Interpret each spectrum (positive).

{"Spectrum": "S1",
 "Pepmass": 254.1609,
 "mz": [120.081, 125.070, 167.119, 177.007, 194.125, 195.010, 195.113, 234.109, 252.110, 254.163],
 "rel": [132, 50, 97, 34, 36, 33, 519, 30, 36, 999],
 "annotation": ["C8H10N+", "", "C9H15N2O+", "", "", "", "C10H15N2O2+", "", "", "precursor"]}
Assignment: Ion C11H20N5O2+, likely [M+H]+ of C11H19N5O2; structure open. This scan alone may not settle the call. Estimated probability 0.70. Retention 76 s.
Chance of each structure for C11H19N5O2 [M+H]+: Verpacamide A, NC(N)=NCCCC1NC(=O)C2CCCN2C1=O: 0.24; other: 0.76

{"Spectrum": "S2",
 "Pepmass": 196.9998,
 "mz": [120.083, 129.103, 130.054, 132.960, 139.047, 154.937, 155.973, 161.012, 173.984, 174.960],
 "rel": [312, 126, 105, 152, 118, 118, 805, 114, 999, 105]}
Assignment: Reads as inorganic or metal-containing ion. This scan alone may not settle the call. Estimated probability 0.78. Retention 77 s.

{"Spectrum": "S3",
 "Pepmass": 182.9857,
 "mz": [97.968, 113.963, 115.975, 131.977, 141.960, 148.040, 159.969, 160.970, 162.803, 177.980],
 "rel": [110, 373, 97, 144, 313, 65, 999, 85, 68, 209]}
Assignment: Reads as inorganic or metal-containing ion. Estimated probability 0.80. Retention 83 s.

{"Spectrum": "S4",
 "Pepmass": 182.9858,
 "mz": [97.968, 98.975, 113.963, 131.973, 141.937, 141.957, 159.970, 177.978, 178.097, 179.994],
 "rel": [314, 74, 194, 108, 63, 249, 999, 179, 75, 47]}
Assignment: Reads as inorganic or metal-containing ion. Estimated probability 0.80. Retention 84 s.

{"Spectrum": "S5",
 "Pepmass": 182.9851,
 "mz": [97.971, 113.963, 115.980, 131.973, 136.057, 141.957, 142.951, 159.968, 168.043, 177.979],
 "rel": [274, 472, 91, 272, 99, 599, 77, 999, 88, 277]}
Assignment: Reads as inorganic or metal-containing ion. Estimated probability 0.80. Retention 86 s.

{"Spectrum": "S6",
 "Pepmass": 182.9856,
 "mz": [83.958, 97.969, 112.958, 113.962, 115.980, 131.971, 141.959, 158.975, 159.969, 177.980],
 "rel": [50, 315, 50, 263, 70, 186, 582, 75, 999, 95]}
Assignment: Reads as inorganic or metal-containing ion. Estimated probability 0.80. Retention 87 s.

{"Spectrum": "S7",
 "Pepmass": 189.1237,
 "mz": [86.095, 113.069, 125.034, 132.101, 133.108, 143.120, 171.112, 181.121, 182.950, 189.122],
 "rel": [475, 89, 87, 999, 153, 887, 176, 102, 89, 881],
 "annotation": ["C5H12N+", "", "", "C6H14NO2+", "", "", "C8H15N2O2+", "", "", "precursor"]}
Assignment: Ion C8H17N2O3+, likely [M+H]+ of C8H16N2O3; structure open. Class: Carboxylic acids and derivatives. This scan alone may not settle the call. Estimated probability 0.93. Retention 88 s.
Chance of each structure for C8H16N2O3 [M+H]+: Gly-Ile, CCC(C)C(NC(=O)CN)C(=O)O: 0.15; other: 0.85

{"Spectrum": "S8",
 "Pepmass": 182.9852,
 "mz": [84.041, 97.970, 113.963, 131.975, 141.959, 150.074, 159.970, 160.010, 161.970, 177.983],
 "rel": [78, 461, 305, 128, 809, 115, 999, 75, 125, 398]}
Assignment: Reads as inorganic or metal-containing ion. Estimated probability 0.80. Retention 88 s.

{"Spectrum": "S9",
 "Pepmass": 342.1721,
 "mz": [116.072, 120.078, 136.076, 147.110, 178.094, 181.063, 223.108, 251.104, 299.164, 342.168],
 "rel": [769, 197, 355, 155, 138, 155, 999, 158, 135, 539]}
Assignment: Precursor loses HNCO to 299.164. Small ions: 116.072 C5H10NO2+. No formula scored well. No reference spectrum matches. Retention 89 s.

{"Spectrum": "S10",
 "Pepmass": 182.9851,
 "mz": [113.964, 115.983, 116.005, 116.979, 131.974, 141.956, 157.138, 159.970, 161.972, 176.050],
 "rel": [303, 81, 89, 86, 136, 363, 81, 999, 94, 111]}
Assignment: Reads as inorganic or metal-containing ion. Estimated probability 0.80. Retention 89 s.

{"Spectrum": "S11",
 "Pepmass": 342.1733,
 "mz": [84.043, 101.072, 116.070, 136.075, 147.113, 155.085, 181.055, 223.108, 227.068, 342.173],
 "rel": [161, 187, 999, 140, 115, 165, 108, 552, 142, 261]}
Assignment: Small ions: 116.070 C5H10NO2+, 101.072 C4H9N2O+. No formula scored well. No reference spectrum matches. Retention 90 s.

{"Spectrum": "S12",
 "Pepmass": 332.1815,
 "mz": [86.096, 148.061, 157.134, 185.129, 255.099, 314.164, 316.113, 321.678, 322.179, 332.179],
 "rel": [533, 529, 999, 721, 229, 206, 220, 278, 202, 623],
 "annotation": ["C5H12N+", "C5H10NO4+", "C8H17N2O+", "C9H17N2O2+", "C11H15N2O5+", "", "", "", "", "precursor"]}
Assignment: Tentative composition C14H26N3O6+. Estimated probability 0.58. Retention 91 s.

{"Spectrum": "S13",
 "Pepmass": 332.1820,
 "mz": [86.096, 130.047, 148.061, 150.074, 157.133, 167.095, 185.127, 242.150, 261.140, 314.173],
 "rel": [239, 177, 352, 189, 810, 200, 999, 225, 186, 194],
 "annotation": ["C5H12N+", "", "C5H10NO4+", "", "C8H17N2O+", "", "C9H17N2O2+", "C11H20N3O3+", "", "C14H24N3O5+"]}
Assignment: Ion C14H26N3O6+, likely [M+H]+ of C14H25N3O6; structure open. This scan alone may not settle the call. Estimated probability 0.88. Retention 93 s.

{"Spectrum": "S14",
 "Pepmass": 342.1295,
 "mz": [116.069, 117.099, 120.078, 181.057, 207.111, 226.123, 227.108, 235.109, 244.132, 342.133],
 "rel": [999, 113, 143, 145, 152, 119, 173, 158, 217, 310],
 "annotation": ["C5H10NO2+", "", "", "", "", "", "", "C12H15N2O3+", "", "precursor"]}
Assignment: Ion C14H20N3O7+, likely [M+H]+ of C14H19N3O7; structure open. This scan alone may not settle the call. Estimated probability 0.75. Retention 93 s.

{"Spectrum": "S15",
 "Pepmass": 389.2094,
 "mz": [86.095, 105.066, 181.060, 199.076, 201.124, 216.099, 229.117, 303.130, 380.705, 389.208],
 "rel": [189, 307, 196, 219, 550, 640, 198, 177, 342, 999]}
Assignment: Small ions: 86.095 C5H12N+. Often a marker: 86.095 (leucine or isoleucine immonium); isomers are possible. No formula scored well. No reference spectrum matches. Retention 93 s.

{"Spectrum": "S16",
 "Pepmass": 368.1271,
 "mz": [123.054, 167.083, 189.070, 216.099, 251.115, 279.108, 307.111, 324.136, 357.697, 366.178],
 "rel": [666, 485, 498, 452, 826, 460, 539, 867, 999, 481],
 "annotation": ["C6H7N2O+", "", "", "", "", "", "C15H19N2O3S+", "C15H22N3O3S+", "", ""]}
Assignment: Ion C16H22N3O5S+, likely [M+H]+ of C16H21N3O5S; structure open. Class: Carboxylic acids and derivatives. This scan alone may not settle the call. Estimated probability 0.87. Retention 94 s.
Chance of each structure for C16H21N3O5S [M+H]+: CC1(C)SC(C(NC(=O)C(N)c2ccccc2)C(=O)O)NC1C(=O)O: 0.30; CC(C)(S)C(NC=C(NC(=O)C(N)c1ccccc1)C(=O)O)C(=O)O: 0.07; CC1(C)SC(C(NC(=O)C(N)c2ccccc2)C2OO2)NC1C(=O)O: 0.03; other: 0.60

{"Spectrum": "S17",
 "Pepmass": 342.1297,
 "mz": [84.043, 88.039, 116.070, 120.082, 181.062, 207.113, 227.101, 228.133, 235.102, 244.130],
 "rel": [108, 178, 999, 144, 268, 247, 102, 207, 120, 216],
 "annotation": ["C4H6NO+", "C3H6NO2+", "C5H10NO2+", "C8H10N+", "C8H9N2O3+", "C11H15N2O2+", "C10H15N2O4+", "C10H18N3O3+", "", "C10H18N3O4+"]}
Assignment: Ion C14H20N3O7+, likely [M+H]+ of C14H19N3O7; structure open. This scan alone may not settle the call. Estimated probability 0.71. Retention 94 s.

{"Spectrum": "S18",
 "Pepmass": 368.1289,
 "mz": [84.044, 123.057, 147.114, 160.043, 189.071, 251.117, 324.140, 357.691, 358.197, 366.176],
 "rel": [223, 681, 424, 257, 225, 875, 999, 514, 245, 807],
 "annotation": ["C4H6NO+", "C3H11N2OS+", "C6H15N2O2+", "C6H10NO2S+", "", "", "C15H22N3O3S+", "", "", ""]}
Assignment: Ion C16H22N3O5S+, likely [M+H]+ of C16H21N3O5S; structure open. Class: Carboxylic acids and derivatives. This scan alone may not settle the call. Estimated probability 0.87. Retention 94 s.
Chance of each structure for C16H21N3O5S [M+H]+: CC1(C)SC(C(NC(=O)C(N)c2ccccc2)C(=O)O)NC1C(=O)O: 0.30; CC(C)(S)C(NC=C(NC(=O)C(N)c1ccccc1)C(=O)O)C(=O)O: 0.07; CC1(C)SC(C(NC(=O)C(N)c2ccccc2)C2OO2)NC1C(=O)O: 0.03; other: 0.60

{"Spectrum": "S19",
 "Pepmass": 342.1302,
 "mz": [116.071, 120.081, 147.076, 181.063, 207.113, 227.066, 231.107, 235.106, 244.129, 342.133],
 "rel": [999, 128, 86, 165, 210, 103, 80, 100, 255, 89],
 "annotation": ["C5H10NO2+", "C8H10N+", "C5H11N2O3+", "", "C11H15N2O2+", "C9H11N2O5+", "", "C12H15N2O3+", "C10H18N3O4+", "precursor"]}
Assignment: Ion C14H20N3O7+, likely [M+H]+ of C14H19N3O7; structure open. This scan alone may not settle the call. Estimated probability 0.71. Retention 95 s.

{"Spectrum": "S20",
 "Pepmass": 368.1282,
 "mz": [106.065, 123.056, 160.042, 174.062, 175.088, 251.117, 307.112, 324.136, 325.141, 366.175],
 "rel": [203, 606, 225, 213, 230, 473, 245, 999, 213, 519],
 "annotation": ["C7H8N+", "C6H7N2O+", "C6H10NO2S+", "", "C7H15N2OS+", "", "C15H19N2O3S+", "C15H22N3O3S+", "", ""]}
Assignment: [M+H]+ of C16H21N3O5S; a weak lead is CC1(C)SC(C(NC(=O)C(N)c2ccccc2)C(=O)O)NC1C(=O)O or something close to it. Class: Carboxylic acids and derivatives. Estimated probability 0.50. Retention 95 s.
Chance of each structure for C16H21N3O5S [M+H]+: CC1(C)SC(C(NC(=O)C(N)c2ccccc2)C(=O)O)NC1C(=O)O: 0.37; CC(C)(S)C(NC=C(NC(=O)C(N)c1ccccc1)C(=O)O)C(=O)O: 0.09; CC1(C)SC(C(NC(=O)C(N)c2ccccc2)C2OO2)NC1C(=O)O: 0.04; other: 0.50

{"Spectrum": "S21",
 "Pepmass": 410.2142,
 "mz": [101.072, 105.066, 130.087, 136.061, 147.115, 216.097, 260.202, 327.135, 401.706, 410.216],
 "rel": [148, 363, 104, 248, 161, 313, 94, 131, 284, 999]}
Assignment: Small ions: 130.087 C6H12NO2+, 101.072 C4H9N2O+. No formula scored well. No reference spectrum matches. Retention 96 s.

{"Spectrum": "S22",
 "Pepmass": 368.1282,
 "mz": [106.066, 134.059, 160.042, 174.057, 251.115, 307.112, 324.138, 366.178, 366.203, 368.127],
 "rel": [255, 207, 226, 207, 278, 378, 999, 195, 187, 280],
 "annotation": ["C7H8N+", "C8H8NO+", "C6H10NO2S+", "C7H12NO2S+", "", "C15H19N2O3S+", "C15H22N3O3S+", "", "", "precursor"]}
Assignment: Ion C16H22N3O5S+, likely [M+H]+ of C16H21N3O5S; structure open. Class: Carboxylic acids and derivatives. Estimated probability 0.88. Retention 97 s.
Chance of each structure for C16H21N3O5S [M+H]+: CC1(C)SC(C(NC(=O)C(N)c2ccccc2)C(=O)O)NC1C(=O)O: 0.37; CC(C)(S)C(NC=C(NC(=O)C(N)c1ccccc1)C(=O)O)C(=O)O: 0.09; CC1(C)SC(C(NC(=O)C(N)c2ccccc2)C2OO2)NC1C(=O)O: 0.04; other: 0.50

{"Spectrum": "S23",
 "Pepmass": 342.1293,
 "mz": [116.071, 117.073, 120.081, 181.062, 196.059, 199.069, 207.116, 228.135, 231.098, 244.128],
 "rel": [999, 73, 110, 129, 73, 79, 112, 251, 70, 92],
 "annotation": ["C5H10NO2+", "", "C8H10N+", "C8H9N2O3+", "C9H10NO4+", "C8H11N2O4+", "", "C10H18N3O3+", "C9H15N2O5+", "C10H18N3O4+"]}
Assignment: Tentative composition C14H20N3O7+. Estimated probability 0.53. Retention 97 s.
Chance of each structure: Glu-Asp-Pro, NC(CCC(=O)O)C(=O)NC(CC(=O)O)C(=O)N1CCCC1C(=O)O as [M+H-H2O]+: 0.09; O=C(O)CC(NC(=O)C1CCC(=O)N1)C(=O)N1CCCC1C(=O)O as [M+H]+ (in silico): 0.03; other: 0.88

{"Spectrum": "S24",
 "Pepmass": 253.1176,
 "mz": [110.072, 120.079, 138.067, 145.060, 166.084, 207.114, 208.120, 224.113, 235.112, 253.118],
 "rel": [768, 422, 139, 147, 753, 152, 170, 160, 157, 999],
 "annotation": ["", "C8H10N+", "", "C5H9N2O3+", "C9H12NO2+", "C11H15N2O2+", "", "", "", "precursor"]}
Assignment: Ion C12H17N2O4+, likely [M+H]+ of C12H16N2O4; structure open. Class: Carboxylic acids and derivatives. Estimated probability 0.82. Retention 98 s.
Chance of each structure for C12H16N2O4 [M+H]+: Ser-phe, NC(CO)C(=O)NC(Cc1ccccc1)C(=O)O: 0.14; other: 0.86

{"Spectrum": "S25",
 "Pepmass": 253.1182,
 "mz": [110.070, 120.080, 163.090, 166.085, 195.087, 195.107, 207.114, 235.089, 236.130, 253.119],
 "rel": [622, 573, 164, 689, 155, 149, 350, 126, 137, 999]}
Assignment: [M+H]+ of C12H16N2O4; a weak lead is Ser-phe, NC(CO)C(=O)NC(Cc1ccccc1)C(=O)O or something close to it. Retention 99 s.

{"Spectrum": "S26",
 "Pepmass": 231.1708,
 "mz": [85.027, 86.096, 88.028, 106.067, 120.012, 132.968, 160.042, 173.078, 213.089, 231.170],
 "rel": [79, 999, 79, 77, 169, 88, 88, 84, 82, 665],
 "annotation": ["C4H5O2+", "C5H12N+", "", "C7H8N+", "", "", "", "", "", "precursor"]}
Assignment: Ion C11H23N2O3+, likely [M+H]+ of C11H22N2O3; structure open. Class: Carboxylic acids and derivatives. Estimated probability 0.86. Retention 99 s.

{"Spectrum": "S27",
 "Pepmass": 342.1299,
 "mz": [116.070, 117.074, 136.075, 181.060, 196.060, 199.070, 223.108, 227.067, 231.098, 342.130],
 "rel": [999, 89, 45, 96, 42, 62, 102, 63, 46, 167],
 "annotation": ["C5H10NO2+", "", "C8H10NO+", "C8H9N2O3+", "C9H10NO4+", "C8H11N2O4+", "C11H15N2O3+", "C9H11N2O5+", "C9H15N2O5+", "precursor"]}
Assignment: Tentative composition C14H20N3O7+. Estimated probability 0.53. Retention 100 s.
Chance of each structure: Glu-Asp-Pro, NC(CCC(=O)O)C(=O)NC(CC(=O)O)C(=O)N1CCCC1C(=O)O as [M+H-H2O]+: 0.09; O=C(O)CC(NC(=O)C1CCC(=O)N1)C(=O)N1CCCC1C(=O)O as [M+H]+ (in silico): 0.03; other: 0.88

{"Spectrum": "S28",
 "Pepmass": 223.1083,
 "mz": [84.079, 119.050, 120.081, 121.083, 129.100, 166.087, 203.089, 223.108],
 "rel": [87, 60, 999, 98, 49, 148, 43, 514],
 "annotation": ["C5H10N+", "C8H7O+", "C8H10N+", "", "", "C9H12NO2+", "", "precursor"]}
Assignment: Ion C11H15N2O3+, likely [M+H]+ of C11H14N2O3; structure open. Estimated probability 0.80. Retention 100 s.
Chance of each structure for C11H14N2O3 [M+H]+: Glycyl-phenylalanine, NCC(=O)NC(Cc1ccccc1)C(=O)O: 0.23; 2-(methylcarbamoylamino)-3-phenylpropanoic acid, CNC(=O)NC(Cc1ccccc1)C(=O)O: 0.06; other: 0.71

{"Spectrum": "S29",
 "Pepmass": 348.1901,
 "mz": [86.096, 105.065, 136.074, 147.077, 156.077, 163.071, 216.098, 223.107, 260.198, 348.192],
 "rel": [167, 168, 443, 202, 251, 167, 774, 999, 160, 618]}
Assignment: Small ions: 86.096 C5H12N+. Often a marker: 86.096 (leucine or isoleucine immonium); isomers are possible. No formula scored well. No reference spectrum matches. Retention 100 s.

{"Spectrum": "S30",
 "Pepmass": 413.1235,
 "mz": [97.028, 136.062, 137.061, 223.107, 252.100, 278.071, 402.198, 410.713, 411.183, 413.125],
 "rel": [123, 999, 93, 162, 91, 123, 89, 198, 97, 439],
 "annotation": ["C5H5O2+", "", "", "C11H15N2O3+", "", "", "", "", "", "precursor"]}
Assignment: Ion C15H21N6O6S+, likely [M+H]+ of C15H20N6O6S; structure open. Class: 5'-deoxyribonucleosides. This scan alone may not settle the call. Estimated probability 0.93. Retention 100 s.
Chance of each structure for C15H20N6O6S [M+H]+: CC(=O)NC(CSCC1OC(n2cnc3c(N)ncnc32)C(O)C1O)C(=O)O (in silico): 0.19; other: 0.81

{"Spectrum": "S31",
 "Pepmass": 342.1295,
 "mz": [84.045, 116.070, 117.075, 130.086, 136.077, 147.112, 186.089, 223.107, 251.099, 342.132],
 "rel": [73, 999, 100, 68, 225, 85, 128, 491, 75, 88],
 "annotation": ["C4H6NO+", "C5H10NO2+", "", "C6H12NO2+", "C8H10NO+", "C6H15N2O2+", "", "C11H15N2O3+", "", "precursor"]}
Assignment: Ion C14H20N3O7+, likely [M+H]+ of C14H19N3O7; structure open. This scan alone may not settle the call. Estimated probability 0.85. Retention 101 s.
Chance of each structure: O=C(O)CC(NC(=O)C1CCC(=O)N1)C(=O)N1CCCC1C(=O)O as [M+H]+ (in silico): 0.13; Glu-Asp-Pro, NC(CCC(=O)O)C(=O)NC(CC(=O)O)C(=O)N1CCCC1C(=O)O as [M+H-H2O]+: 0.04; other: 0.83

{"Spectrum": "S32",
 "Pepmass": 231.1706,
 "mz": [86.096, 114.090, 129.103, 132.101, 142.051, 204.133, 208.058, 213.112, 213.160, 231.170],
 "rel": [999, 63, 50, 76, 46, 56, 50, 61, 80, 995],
 "annotation": ["C5H12N+", "C6H12NO+", "C6H13N2O+", "C6H14NO2+", "", "", "", "", "C11H21N2O2+", "precursor"]}
Assignment: Ion C11H23N2O3+, likely [M+H]+ of C11H22N2O3; structure open. Class: Carboxylic acids and derivatives. Estimated probability 0.83. Retention 101 s.

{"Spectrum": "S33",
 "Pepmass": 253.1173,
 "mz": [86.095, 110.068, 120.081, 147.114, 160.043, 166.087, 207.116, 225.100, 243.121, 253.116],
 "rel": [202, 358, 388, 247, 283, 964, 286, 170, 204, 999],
 "annotation": ["C5H12N+", "", "C8H10N+", "", "", "C9H12NO2+", "", "", "", "precursor"]}
Assignment: Tentative composition C12H17N2O4+. Class: Carboxylic acids and derivatives. Estimated probability 0.61. Retention 103 s.
Chance of each structure for C12H16N2O4 [M+H]+: Ser-phe, NC(CO)C(=O)NC(Cc1ccccc1)C(=O)O: 0.14; other: 0.86

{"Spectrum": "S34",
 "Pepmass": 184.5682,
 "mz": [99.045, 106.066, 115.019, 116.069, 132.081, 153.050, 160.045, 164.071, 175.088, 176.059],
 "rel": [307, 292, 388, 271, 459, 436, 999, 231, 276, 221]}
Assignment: No formula scored well. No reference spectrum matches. Retention 103 s.

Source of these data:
Organism: Mus musculus
MS platform: maXis
Preparation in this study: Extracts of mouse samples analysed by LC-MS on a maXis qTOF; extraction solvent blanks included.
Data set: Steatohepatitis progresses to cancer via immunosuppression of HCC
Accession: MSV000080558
